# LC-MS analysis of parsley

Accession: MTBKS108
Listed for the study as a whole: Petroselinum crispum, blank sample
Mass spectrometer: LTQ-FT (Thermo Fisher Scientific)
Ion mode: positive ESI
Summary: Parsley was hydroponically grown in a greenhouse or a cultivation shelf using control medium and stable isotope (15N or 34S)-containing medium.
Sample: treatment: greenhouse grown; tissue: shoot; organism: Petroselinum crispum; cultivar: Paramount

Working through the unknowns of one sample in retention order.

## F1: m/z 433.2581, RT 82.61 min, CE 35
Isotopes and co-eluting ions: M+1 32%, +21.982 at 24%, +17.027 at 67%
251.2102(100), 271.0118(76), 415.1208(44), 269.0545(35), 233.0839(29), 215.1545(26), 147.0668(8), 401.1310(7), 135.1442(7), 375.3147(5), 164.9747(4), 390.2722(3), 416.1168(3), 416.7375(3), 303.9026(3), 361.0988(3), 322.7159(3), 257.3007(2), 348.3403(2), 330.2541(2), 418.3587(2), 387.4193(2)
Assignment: Ion formula C25H37O6+; adduct and structure open. This scan alone may not settle the call. Much of the strong signal is not assigned to this ion.

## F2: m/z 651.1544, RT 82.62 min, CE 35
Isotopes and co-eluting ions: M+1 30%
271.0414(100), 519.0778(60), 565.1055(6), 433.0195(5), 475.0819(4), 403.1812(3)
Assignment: Ion formula C29H31O17+; adduct and structure open. This scan alone may not settle the call.

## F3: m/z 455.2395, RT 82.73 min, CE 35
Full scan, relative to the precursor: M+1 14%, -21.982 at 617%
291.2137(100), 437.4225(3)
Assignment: Ion formula probably C25H36NaO6+. This scan alone may not settle the call.

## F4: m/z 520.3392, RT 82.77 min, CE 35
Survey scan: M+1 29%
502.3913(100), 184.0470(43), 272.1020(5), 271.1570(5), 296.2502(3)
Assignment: Ion formula C26H51NO7P+; adduct and structure open. This scan alone may not settle the call. Much of the strong signal is not assigned to this ion.

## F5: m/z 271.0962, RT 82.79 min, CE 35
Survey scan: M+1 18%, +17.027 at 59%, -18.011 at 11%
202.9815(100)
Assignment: Ion formula probably C16H15O4+. This scan alone may not settle the call. Much of the strong signal is not assigned to this ion.

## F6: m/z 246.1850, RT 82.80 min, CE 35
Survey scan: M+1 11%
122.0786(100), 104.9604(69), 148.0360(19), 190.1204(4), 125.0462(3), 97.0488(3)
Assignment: Ion formula C16H24NO+; adduct and structure open. This scan alone may not settle the call. Much of the strong signal is not assigned to this ion.

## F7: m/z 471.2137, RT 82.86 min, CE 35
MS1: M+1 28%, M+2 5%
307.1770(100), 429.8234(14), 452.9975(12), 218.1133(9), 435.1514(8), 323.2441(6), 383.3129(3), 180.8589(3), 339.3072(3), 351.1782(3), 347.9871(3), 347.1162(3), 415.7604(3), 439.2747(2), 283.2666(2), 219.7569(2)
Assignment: Ion formula probably C25H36KO6+. This ion alone may not settle the call. Much of the strong signal is not assigned to this ion.

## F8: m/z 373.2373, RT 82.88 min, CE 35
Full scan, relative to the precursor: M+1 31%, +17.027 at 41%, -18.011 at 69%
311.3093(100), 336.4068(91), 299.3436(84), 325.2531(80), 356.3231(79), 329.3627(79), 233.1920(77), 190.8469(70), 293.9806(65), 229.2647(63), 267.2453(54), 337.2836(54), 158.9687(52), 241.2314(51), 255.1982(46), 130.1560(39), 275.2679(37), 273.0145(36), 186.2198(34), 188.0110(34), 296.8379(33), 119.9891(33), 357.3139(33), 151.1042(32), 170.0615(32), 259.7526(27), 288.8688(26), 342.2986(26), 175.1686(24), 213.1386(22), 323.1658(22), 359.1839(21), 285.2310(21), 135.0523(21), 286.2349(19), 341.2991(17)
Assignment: Ion formula probably C23H33O4+. Much of the strong signal is not assigned to this ion.

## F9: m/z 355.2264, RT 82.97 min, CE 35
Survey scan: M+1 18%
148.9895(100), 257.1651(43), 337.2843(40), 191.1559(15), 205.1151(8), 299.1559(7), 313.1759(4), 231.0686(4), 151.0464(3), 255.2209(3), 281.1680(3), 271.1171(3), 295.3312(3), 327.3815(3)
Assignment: Ion formula C23H31O3+; adduct and structure open. This scan alone may not settle the call. Much of the strong signal is not assigned to this ion.

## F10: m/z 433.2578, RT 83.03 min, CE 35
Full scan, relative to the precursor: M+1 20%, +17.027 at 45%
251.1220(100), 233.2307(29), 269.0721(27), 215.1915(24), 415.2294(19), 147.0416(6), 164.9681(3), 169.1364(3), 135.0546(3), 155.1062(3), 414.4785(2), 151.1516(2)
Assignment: Ion formula probably C25H37O6+. This scan alone may not settle the call. Much of the strong signal is not assigned to this ion.

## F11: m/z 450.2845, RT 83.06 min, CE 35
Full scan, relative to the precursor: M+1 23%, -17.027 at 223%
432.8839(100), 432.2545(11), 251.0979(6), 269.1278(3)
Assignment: Ion formula probably C25H40NO6+. Much of the strong signal is not assigned to this ion.

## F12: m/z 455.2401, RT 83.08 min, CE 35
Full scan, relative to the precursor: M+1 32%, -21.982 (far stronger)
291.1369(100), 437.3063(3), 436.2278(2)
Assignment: Ion formula probably C25H36NaO6+. This ion alone may not settle the call.

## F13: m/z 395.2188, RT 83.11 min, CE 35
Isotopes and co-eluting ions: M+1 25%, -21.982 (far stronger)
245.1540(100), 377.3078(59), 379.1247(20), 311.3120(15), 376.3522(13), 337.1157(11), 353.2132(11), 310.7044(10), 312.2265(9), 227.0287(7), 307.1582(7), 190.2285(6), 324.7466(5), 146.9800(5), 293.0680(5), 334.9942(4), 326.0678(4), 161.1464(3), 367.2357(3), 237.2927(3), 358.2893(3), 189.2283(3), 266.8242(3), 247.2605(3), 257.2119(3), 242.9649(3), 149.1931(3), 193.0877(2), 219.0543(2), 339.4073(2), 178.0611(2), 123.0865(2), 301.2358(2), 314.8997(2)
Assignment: Ion formula C23H32NaO4+; adduct and structure open. This ion alone may not settle the call. Much of the strong signal is not assigned to this ion.

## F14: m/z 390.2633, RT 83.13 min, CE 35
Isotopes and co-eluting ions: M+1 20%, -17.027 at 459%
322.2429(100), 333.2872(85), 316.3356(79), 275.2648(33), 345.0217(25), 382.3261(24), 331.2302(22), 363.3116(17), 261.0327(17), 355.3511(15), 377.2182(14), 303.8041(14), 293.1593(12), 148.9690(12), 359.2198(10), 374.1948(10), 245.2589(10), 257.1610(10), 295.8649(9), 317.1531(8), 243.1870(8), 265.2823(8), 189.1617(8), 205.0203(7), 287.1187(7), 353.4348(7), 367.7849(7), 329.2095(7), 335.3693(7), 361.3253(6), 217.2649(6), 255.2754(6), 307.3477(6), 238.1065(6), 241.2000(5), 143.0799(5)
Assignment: Ion formula probably C23H36NO4+. Much of the strong signal is not assigned to this ion.

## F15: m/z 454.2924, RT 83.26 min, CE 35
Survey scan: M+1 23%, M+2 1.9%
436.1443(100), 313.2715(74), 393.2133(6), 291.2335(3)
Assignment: Ion formula probably C21H45NO7P+. Much of the strong signal is not assigned to this ion.
